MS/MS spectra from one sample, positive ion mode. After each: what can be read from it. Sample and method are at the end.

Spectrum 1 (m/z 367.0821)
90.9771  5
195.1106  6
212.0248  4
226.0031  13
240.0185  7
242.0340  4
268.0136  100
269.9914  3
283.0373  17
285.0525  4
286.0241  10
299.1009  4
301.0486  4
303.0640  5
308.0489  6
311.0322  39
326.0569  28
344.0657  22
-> Probably not a sample metabolite as such: iron adduct ion, FeC16H23O6+. Observed at 2.6 min.

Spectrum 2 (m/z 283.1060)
75.0413  1
87.0444  4 C4H7O2+
89.0602  42
121.0649  2 C8H9O+
126.0912  4 C7H12NO+
130.0866  2 C6H12NO2+
131.0896  2
133.0860  19
150.0551  4 C8H8NO2+
158.0599  2 C10H8NO+
174.0943  2
177.1118  2
188.0702  4 C11H10NO2+
193.0215  2
205.0968  2 C11H13N2O2+
219.1104  18
237.1227  2
238.0927  2
283.1065  100 C14H16N2NaO3+ precursor
-> Tentatively cyclo(tyrosyl-prolyl), O=C1NC(Cc2ccc(O)cc2)C(=O)N2CCCC12 or a related isomer (C14H16N2O3, [M+Na]+). Likely class: Carboxylic acids and derivatives. A better scan would help confirm this. Observed at 2.6 min.
Ranked candidates for C14H16N2O3 [M+Na]+: 31% cyclo(tyrosyl-prolyl), O=C1NC(Cc2ccc(O)cc2)C(=O)N2CCCC12; 69% not listed

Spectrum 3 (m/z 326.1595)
87.0445  28 C4H7O2+
88.0761  2 C4H10NO+
89.0602  8 C4H9O2+
107.0496  2 C7H7O+
132.1022  1 C6H14NO2+
135.0443  1
149.0233  18 C8H5O3+
174.1124  24 C8H16NO3+
179.0701  14 C10H11O3+
192.1228  1
193.0493  3 C10H9O4+
232.0289  1
233.0362  3
246.0442  1
256.7090  1
260.0240  1
261.0316  3
266.1385  1 C14H20NO4+
279.0247  1
281.1013  2 C14H17O6+
308.0269  5
326.1596  100 C16H24NO6+ precursor
-> Ion formula probably C16H24NO6+. Observed at 2.7 min.

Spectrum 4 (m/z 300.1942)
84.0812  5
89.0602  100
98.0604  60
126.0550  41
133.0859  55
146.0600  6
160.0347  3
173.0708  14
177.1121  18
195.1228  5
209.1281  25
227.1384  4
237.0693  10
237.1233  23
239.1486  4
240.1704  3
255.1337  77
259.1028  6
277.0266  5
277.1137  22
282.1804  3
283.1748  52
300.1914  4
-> Small ions: 98.0604 C5H8NO+, 89.0602 C4H9O2+, 84.0812 C5H10N+. Possible markers: 89.0602 (polyethylene glycol unit). No formula scored well. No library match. Observed at 2.7 min.

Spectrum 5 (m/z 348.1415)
87.0445  71 C4H7O2+
88.0760  9 C4H10NO+
98.9845  9
132.1018  7 C6H14NO2+
152.0706  5 C8H10NO2+
174.1124  100 C8H16NO3+
176.9890  3
179.0701  19 C10H11O3+
197.1290  3
214.1048  31 C8H17NNaO4+
261.0170  3
266.1383  18 C14H20NO4+
279.0278  5
348.1412  81 C16H23NNaO6+ precursor
-> Ion formula probably C16H23NNaO6+. Observed at 2.7 min.

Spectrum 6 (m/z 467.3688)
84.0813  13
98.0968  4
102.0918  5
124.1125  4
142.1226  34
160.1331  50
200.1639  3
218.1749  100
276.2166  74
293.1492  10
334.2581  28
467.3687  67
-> Small ions: 102.0918 C5H12NO+, 84.0813 C5H10N+. Formula candidates: C23H51N2O7+ 0.09. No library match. Observed at 2.7 min.

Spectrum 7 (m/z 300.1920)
84.0814  11 C5H10N+
89.0602  39
98.0605  73 C5H8NO+
126.0551  55 C6H8NO2+
133.0859  23
143.0819  6 C6H11N2O2+
146.0599  12 C9H8NO+
173.0708  20
177.1117  9
209.1282  37 C11H17N2O2+
227.1383  3
237.0702  9
237.1230  32 C12H17N2O3+
255.1337  100 C12H19N2O4+
259.1047  7
277.1136  21
283.1748  22
300.1942  9 C14H26N3O4+ precursor
-> Ion C14H26N3O4+, likely [M+NH4]+ of C14H22N2O4; structure open. Likely class: Carboxylic acids and derivatives. Observed at 2.7 min.

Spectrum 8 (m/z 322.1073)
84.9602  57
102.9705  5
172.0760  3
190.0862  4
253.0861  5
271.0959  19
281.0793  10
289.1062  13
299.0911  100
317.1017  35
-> Probably not a sample metabolite as such: calcium adduct ion, CaC13H20N3O4+. Observed at 2.7 min.

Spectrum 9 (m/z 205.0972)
87.0445  10 C4H7O2+
91.0547  5 C7H7+
114.0426  4
120.0809  100 C8H10N+
128.9508  5
131.0491  9 C9H7O+
132.0807  18 C9H10N+
148.0756  6 C9H10NO+
160.0755  7 C10H10NO+
163.9400  9
177.1021  21 C10H13N2O+
181.9507  6
205.0969  35 C11H13N2O2+ precursor
-> Tentatively O=C1CNC(=O)C(Cc2ccccc2)N1 or a related isomer (C11H12N2O2, [M+H]+). Likely class: Carboxylic acids and derivatives. Observed at 2.7 min.
Ranked candidates for C11H12N2O2 [M+H]+: 55% O=C1CNC(=O)C(Cc2ccccc2)N1; 3% 5-benzyl-1,3-diazinane-4,6-dione, O=C1NCNC(=O)C1Cc1ccccc1; 42% not listed

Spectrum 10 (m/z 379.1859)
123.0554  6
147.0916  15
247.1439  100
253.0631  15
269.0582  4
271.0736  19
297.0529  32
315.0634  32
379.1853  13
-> Losses from the precursor: C5H8O4 to 247.1439. Small ions: 147.0916 C9H11N2+. No formula scored well. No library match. Observed at 2.8 min.

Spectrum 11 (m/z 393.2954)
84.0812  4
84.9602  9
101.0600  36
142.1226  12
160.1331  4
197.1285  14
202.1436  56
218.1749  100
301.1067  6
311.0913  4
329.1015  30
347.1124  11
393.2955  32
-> Small ions: 101.0600 C5H9O2+. Formula candidates: C19H41N2O6+ 0.26. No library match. Observed at 2.8 min.

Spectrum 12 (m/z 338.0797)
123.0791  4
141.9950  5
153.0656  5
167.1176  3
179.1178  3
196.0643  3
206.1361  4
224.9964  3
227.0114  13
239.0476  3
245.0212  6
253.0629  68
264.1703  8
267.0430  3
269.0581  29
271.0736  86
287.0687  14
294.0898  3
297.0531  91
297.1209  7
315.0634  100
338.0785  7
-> Probably not a sample metabolite as such: iron adduct ion, FeC13H20N3O4+. A better scan would help confirm this. Observed at 2.8 min.

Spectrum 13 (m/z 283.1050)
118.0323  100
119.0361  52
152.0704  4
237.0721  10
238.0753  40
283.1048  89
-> Ion formula probably C14H16N2NaO3+. A better scan would help confirm this. Observed at 2.8 min.

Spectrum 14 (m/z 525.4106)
84.0812  10 C5H10N+
98.0969  4 C6H12N+
124.1121  8 C8H14N+
142.1226  21 C8H16NO+
160.1327  6 C8H18NO2+
200.1644  10 C11H22NO2+
218.1750  100 C11H24NO3+
258.2064  7 C14H28NO3+
276.2167  99 C14H30NO4+
334.2585  74 C17H36NO5+
525.4107  52 C26H57N2O8+ precursor
-> Ion C26H57N2O8+, likely [M+H]+ of C26H56N2O8; structure open. Likely class: Organooxygen compounds. Observed at 2.8 min.
Ranked candidates for C26H56N2O8 [M+H]+: 48% CC(O)COC(C)CN(CCN(CC(C)OCC(C)O)CC(C)OCC(C)O)CC(C)OCC(C)O; 4% CC(CO)OCC(C)N(CCN(CC(C)OC(C)CO)C(C)COC(C)CO)CC(C)OC(C)CO; 48% not listed

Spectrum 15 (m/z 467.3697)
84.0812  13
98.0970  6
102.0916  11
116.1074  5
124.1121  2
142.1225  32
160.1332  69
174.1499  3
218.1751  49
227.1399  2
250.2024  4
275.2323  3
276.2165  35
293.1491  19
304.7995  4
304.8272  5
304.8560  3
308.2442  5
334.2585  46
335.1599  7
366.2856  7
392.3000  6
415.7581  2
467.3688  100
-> Small ions: 116.1074 C6H14NO+, 102.0916 C5H12NO+, 98.0970 C6H12N+, 84.0812 C5H10N+. Possible markers: 84.0812 (lysine or pipecolate immonium). No formula scored well. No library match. Observed at 2.8 min.

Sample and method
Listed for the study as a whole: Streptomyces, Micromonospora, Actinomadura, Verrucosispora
Instrument: Q Exactive
Extract: ethyl acetate
Medium: medium A1
Method: Q Exactive, C18, positive mode
Time: 7 days
Material: bacterial culture crude extract
Strain: PTE-023
Dataset: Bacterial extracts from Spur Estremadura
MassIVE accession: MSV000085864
